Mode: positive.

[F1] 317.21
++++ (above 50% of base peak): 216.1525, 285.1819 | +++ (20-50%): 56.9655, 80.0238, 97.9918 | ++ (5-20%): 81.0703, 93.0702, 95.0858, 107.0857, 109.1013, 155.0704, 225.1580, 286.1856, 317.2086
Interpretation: Small ions: 155.0704 C8H11O3+, 109.1013 C8H13+, 107.0857 C8H11+, 95.0858 C7H11+, 93.0702 C7H9+, 81.0703 C6H9+. No confident formula. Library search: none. Elutes at 339 s.

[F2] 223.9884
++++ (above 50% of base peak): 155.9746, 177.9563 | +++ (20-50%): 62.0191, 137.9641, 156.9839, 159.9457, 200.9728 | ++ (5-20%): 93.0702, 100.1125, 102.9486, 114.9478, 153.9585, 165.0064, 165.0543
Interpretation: Reads as inorganic or metal-containing ion. Confidence 0.80. Elutes at 339 s.

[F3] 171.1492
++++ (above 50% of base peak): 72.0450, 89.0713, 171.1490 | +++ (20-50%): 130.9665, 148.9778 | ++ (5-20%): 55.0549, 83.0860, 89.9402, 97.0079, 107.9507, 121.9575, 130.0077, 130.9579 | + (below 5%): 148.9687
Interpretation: Small ions: 89.0713 C3H9N2O+, 83.0860 C6H11+, 72.0450 C3H6NO+. No confident formula. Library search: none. Elutes at 339 s.

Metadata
Source: Euphorbiaceae
MS platform: Q-Exactive Plus
Preparation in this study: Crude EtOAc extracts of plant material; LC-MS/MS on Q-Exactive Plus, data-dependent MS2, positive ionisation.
Method: Q-Exactive Plus, ddMS2, positive mode
Extract: ethyl acetate
Material: plant crude extract
Setting: New Caledonia
Title: New Caledonian Euphorbiaceae part2
